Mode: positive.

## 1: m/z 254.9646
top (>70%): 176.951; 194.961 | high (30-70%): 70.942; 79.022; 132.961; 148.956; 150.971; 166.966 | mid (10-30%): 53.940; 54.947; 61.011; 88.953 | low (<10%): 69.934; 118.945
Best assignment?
Reads as inorganic or metal-containing ion. Confidence 0.80. RT = 0.7 min Collision energy 57.

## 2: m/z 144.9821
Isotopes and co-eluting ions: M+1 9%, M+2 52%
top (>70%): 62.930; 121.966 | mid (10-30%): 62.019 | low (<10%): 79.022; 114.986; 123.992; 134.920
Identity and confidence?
Reads as inorganic or metal-containing ion. Confidence 0.80. RT = 0.7 min Collision energy 57.

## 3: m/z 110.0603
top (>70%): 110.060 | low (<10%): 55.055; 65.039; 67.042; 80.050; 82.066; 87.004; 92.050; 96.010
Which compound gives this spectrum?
Ion formula probably C6H8NO+. May be an in-source fragment. Confidence 0.89. The spectrum may be mixed. RT = 0.5 min Collision energy 57.
Assigned peaks: 110.060: C6H8NO+ precursor | 92.050: C6H6N+ (H2O lost) | 82.066: C5H8N+ (CO lost) | 80.050: C5H6N+ (CH2O lost) | 65.039: C5H5+ (CH3NO lost) | 55.055: C4H7+ (C2HNO lost)

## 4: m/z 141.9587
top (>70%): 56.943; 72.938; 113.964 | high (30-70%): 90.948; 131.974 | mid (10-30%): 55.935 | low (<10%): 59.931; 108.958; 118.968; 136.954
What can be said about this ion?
Reads as inorganic or metal-containing ion. Confidence 0.80. RT = 0.7 min Collision energy 57.

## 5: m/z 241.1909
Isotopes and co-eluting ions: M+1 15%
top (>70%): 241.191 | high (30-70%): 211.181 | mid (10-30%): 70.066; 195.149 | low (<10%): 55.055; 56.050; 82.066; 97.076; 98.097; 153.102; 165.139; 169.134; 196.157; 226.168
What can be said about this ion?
Ion C13H25N2O2+, likely [M+H]+ of C13H24N2O2; structure open. Confidence 0.79. RT = 0.6 min Collision energy 57.
Assigned peaks: 241.191: C13H25N2O2+ precursor | 211.181: C12H23N2O+ (CH2O lost) | 195.149: C11H19N2O+ (C2H6O lost) | 169.134: C9H17N2O+ (C4H8O lost) | 165.139: C10H17N2+ (C3H8O2 lost) | 153.102: C8H13N2O+ (C5H12O lost) | 98.097: C6H12N+ | 97.076: C5H9N2+ | 82.066: C5H8N+ | 70.066: C4H8N+ | 56.050: C3H6N+ | 55.055: C4H7+

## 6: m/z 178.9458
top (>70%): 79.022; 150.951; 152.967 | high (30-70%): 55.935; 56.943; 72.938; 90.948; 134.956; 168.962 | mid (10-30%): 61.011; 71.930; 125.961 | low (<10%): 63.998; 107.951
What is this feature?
Reads as inorganic or metal-containing ion. Confidence 0.80. RT = 0.6 min Collision energy 57.

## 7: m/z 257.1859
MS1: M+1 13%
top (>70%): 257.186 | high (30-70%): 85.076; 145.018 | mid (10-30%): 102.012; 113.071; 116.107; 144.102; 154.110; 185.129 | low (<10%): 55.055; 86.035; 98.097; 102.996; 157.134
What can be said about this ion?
Ion formula probably C13H25N2O3+. A better scan would help confirm this. Confidence 0.79. RT = 0.5 min Collision energy 57.
Assigned peaks: 257.186: C13H25N2O3+ precursor | 185.129: C9H17N2O2+ (C4H8O lost) | 157.134: C8H17N2O+ | 144.102: C7H14NO2+ | 116.107: C6H14NO+ | 113.071: C5H9N2O+ | 98.097: C6H12N+ | 85.076: C4H9N2+ | 55.055: C4H7+

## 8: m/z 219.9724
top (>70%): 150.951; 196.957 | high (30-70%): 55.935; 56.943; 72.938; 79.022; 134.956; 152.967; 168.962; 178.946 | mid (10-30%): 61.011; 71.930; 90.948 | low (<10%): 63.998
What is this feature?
Reads as inorganic or metal-containing ion. Confidence 0.80. RT = 0.6 min Collision energy 57.

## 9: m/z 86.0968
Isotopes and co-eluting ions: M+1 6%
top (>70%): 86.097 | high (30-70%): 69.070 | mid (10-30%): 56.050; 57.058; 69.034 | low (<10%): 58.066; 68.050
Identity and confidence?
Ion C5H12N+, likely [M+H]+ of C5H11N; structure open. Confidence 0.80. RT = 0.5 min Collision energy 57.
Structure candidates for C5H11N [M+H]+, most likely first: pentan-2-imine, CCCC(C)=N: 7% | Piperidine, C1CCNCC1: 7% | not listed: 86%
Assigned peaks: 86.097: C5H12N+ precursor | 69.070: C5H9+ (NH3 lost) | 58.066: C3H8N+ (C2H4 lost) | 56.050: C3H6N+ (C2H6 lost)

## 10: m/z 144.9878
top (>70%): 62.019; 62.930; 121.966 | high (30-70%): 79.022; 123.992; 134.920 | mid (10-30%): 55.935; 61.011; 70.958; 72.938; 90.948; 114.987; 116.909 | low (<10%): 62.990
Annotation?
Reads as inorganic or metal-containing ion. Confidence 0.80. RT = 0.6 min Collision energy 57.

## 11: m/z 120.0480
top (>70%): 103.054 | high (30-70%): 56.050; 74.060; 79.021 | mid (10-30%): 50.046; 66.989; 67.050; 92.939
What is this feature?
Composition C4H10NOS+; not identified further. Another ion of the same compound would help confirm this. RT = 0.6 min Collision energy 57.

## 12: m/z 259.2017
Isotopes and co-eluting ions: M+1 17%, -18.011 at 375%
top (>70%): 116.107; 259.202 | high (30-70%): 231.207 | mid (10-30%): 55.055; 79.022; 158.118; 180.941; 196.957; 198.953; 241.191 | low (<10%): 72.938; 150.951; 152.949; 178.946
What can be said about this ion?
Ion C13H27N2O3+, likely [M+H]+ of C13H26N2O3; structure open. Confidence 0.90. RT = 0.6 min Collision energy 57.
Assigned peaks: 259.202: C13H27N2O3+ precursor | 231.207: C12H27N2O2+ (CO lost) | 158.118: C8H16NO2+ | 116.107: C6H14NO+ | 55.055: C4H7+

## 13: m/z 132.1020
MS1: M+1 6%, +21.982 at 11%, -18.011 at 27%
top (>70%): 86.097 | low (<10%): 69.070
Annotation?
Ion C6H14NO2+, likely [M+H]+ of C6H13NO2; structure open. Confidence 0.89. RT = 0.5 min Collision energy 57.
Structure candidates for C6H13NO2 [M+H]+, most likely first: Leucine, CC(C)CC(N)C(=O)O: 17% | Norleucine, CCCCC(N)C(=O)O: 4% | Isoleucine, CCC(C)C(N)C(=O)O: 3% | not listed: 76%
Assigned peaks: 86.097: C5H12N+ (CH2O2 lost) | 69.070: C5H9+ (CH5NO2 lost)

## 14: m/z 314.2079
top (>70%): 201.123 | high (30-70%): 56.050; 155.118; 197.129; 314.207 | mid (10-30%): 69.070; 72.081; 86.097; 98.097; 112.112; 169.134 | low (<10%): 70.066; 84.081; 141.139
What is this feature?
Ion C15H28N3O4+, likely [M+H]+ of C15H27N3O4; structure open. Likely class: Carboxylic acids and derivatives. Confidence 0.79. RT = 0.7 min Collision energy 57.
Assigned peaks: 314.207: C15H28N3O4+ precursor | 201.123: C9H17N2O3+ | 197.129: C10H17N2O2+ | 169.134: C9H17N2O+ | 155.118: C8H15N2O+ | 141.139: C8H17N2+ | 112.112: C7H14N+ | 98.097: C6H12N+ | 86.097: C5H12N+ | 84.081: C5H10N+ | 72.081: C4H10N+ | 70.066: C4H8N+ | 69.070: C5H9+ | 56.050: C3H6N+

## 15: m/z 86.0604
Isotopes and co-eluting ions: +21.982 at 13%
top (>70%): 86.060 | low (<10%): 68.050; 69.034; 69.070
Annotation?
[M+H]+ of C4H7NO; a weak lead is 2-Pyrrolidinone, OC1=NCCC1 or something close to it. Confidence 0.66. RT = 0.7 min Collision energy 57.
Structure candidates, most likely first: 2-Pyrrolidinone, OC1=NCCC1 as [M+H]+: 22% | gamma-Aminobutyric acid, NCCCC(=O)O as [M+H-H2O]+: 5% | not listed: 73%
Assigned peaks: 86.060: C4H8NO+ precursor | 69.034: C4H5O+ (NH3 lost) | 68.050: C4H6N+ (H2O lost)

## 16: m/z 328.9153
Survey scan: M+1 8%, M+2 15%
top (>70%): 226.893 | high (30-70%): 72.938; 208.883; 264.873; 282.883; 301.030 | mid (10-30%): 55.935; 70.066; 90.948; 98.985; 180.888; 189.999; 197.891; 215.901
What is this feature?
Reads as inorganic or metal-containing ion. Confidence 0.80. RT = 0.5 min Collision energy 57.

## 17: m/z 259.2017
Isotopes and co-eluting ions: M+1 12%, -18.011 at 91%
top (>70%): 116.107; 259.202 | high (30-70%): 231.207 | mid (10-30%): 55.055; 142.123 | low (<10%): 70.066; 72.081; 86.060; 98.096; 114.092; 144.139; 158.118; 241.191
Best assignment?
Ion C13H27N2O3+, likely [M+H]+ of C13H26N2O3; structure open. Confidence 0.89. RT = 0.7 min Collision energy 57.
Assigned peaks: 259.202: C13H27N2O3+ precursor | 241.191: C13H25N2O2+ (H2O lost) | 231.207: C12H27N2O2+ (CO lost) | 158.118: C8H16NO2+ | 144.139: C8H18NO+ | 142.123: C8H16NO+ | 116.107: C6H14NO+ | 114.092: C6H12NO+ | 98.096: C6H12N+ | 86.060: C4H8NO+ | 72.081: C4H10N+ | 70.066: C4H8N+ | 55.055: C4H7+

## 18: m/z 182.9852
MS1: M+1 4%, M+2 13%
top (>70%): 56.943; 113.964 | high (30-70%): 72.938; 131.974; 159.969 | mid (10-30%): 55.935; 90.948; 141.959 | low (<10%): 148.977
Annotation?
Reads as inorganic or metal-containing ion. Confidence 0.80. RT = 0.5 min Collision energy 57.

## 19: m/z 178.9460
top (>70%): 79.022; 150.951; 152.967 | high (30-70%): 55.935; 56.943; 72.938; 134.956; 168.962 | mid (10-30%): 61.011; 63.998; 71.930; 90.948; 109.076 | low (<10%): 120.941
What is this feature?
Reads as inorganic or metal-containing ion. Confidence 0.80. RT = 0.7 min Collision energy 57.

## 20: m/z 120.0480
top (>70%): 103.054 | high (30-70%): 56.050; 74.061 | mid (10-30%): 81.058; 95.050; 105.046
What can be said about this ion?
Composition C4H10NOS+; not identified further. Another ion of the same compound would help confirm this. RT = 0.6 min Collision energy 57.

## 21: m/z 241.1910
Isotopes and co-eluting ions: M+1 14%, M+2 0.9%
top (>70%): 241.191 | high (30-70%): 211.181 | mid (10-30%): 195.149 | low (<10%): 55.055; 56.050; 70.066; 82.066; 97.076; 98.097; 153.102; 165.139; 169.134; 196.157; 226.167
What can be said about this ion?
Ion C13H25N2O2+, likely [M+H]+ of C13H24N2O2; structure open. Confidence 0.79. RT = 0.5 min Collision energy 57.
Assigned peaks: 241.191: C13H25N2O2+ precursor | 211.181: C12H23N2O+ (CH2O lost) | 195.149: C11H19N2O+ (C2H6O lost) | 169.134: C9H17N2O+ (C4H8O lost) | 165.139: C10H17N2+ (C3H8O2 lost) | 153.102: C8H13N2O+ (C5H12O lost) | 98.097: C6H12N+ | 97.076: C5H9N2+ | 82.066: C5H8N+ | 70.066: C4H8N+ | 56.050: C3H6N+ | 55.055: C4H7+

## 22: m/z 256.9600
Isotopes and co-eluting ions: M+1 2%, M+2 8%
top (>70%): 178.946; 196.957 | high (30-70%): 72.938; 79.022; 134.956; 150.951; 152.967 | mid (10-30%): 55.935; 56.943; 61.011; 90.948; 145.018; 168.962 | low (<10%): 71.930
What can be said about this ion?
Reads as inorganic or metal-containing ion. Confidence 0.80. RT = 0.6 min Collision energy 57.

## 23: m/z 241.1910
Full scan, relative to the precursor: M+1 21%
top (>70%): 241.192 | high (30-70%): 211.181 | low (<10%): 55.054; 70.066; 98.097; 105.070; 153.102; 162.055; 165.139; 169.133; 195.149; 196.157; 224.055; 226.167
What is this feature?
Ion C13H25N2O2+, likely [M+H]+ of C13H24N2O2; structure open. Confidence 0.78. RT = 0.7 min Collision energy 57.
Assigned peaks: 241.192: C13H25N2O2+ precursor | 211.181: C12H23N2O+ (CH2O lost) | 195.149: C11H19N2O+ (C2H6O lost) | 169.133: C9H17N2O+ (C4H8O lost) | 165.139: C10H17N2+ (C3H8O2 lost) | 153.102: C8H13N2O+ (C5H12O lost) | 105.070: C8H9+ | 98.097: C6H12N+ | 70.066: C4H8N+ | 55.054: C4H7+

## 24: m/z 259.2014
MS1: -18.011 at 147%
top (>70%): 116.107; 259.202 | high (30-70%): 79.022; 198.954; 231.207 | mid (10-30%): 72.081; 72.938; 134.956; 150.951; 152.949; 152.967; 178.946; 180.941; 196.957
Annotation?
Ion C13H27N2O3+, likely [M+H]+ of C13H26N2O3; structure open. Much of the strong signal is not assigned to this ion. RT = 0.7 min Collision energy 57.

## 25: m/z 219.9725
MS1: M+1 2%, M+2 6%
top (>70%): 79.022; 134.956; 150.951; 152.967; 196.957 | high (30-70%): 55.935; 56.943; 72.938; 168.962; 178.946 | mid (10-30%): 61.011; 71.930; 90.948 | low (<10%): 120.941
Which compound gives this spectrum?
Reads as inorganic or metal-containing ion. Confidence 0.80. RT = 0.7 min Collision energy 57.

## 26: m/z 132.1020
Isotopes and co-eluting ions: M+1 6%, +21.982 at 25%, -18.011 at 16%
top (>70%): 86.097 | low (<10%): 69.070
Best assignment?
[M+H]+ of C6H13NO2; a weak lead is Isoleucine, CCC(C)C(N)C(=O)O or something close to it. Confidence 0.53. RT = 0.7 min Collision energy 57.
Structure candidates for C6H13NO2 [M+H]+, most likely first: Isoleucine, CCC(C)C(N)C(=O)O: 53% | Leucine, CC(C)CC(N)C(=O)O: 9% | Norleucine, CCCCC(N)C(=O)O: 3% | not listed: 35%
Assigned peaks: 86.097: C5H12N+ (CH2O2 lost) | 69.070: C5H9+ (CH5NO2 lost)

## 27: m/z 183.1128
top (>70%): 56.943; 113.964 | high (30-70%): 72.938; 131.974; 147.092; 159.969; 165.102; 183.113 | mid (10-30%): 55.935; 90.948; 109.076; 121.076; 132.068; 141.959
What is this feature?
Composition C9H15N2O2+; not identified further. A better scan would help confirm this. Much of the strong signal is not assigned to this ion. The spectrum may be mixed. RT = 0.7 min Collision energy 57.

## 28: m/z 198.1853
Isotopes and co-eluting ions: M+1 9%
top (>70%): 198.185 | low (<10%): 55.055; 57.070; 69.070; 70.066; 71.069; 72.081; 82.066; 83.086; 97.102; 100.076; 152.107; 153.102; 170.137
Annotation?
[M+H]+ of C12H23NO; best candidate, uncertain: Azacyclotridecan-2-one, O=C1CCCCCCCCCCCN1. Confidence 0.60. RT = 0.5 min Collision energy 57.
Structure candidates, most likely first: Azacyclotridecan-2-one, O=C1CCCCCCCCCCCN1 as [M+H]+: 60% | 5-aminododecanoic acid, CCCCCCCC(N)CCCC(=O)O as [M+H-H2O]+: 3% | not listed: 37%
Assigned peaks: 198.185: C12H24NO+ precursor | 100.076: C5H10NO+ (C7H14 lost) | 97.102: C7H13+ | 83.086: C6H11+ | 82.066: C5H8N+ | 72.081: C4H10N+ | 70.066: C4H8N+ | 69.070: C5H9+ | 57.070: C4H9+ | 55.055: C4H7+

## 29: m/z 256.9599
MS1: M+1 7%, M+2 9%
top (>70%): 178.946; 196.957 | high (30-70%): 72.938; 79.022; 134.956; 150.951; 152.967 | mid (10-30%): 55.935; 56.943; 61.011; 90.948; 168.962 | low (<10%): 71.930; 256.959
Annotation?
Reads as inorganic or metal-containing ion. Confidence 0.80. RT = 0.7 min Collision energy 57.

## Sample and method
Acquired on: Thermo Q Exactive HF hybrid Orbitrap
Sample metadata: medium: Brain Heart Infusion; dose: 20 µM; run type: medium control; material: bacterial growth medium; sample source: bacterial growth media; chromatography: HILIC; ACQUITY UPLC BEH Amide (150 x 2.1mm,1.7um)
Title: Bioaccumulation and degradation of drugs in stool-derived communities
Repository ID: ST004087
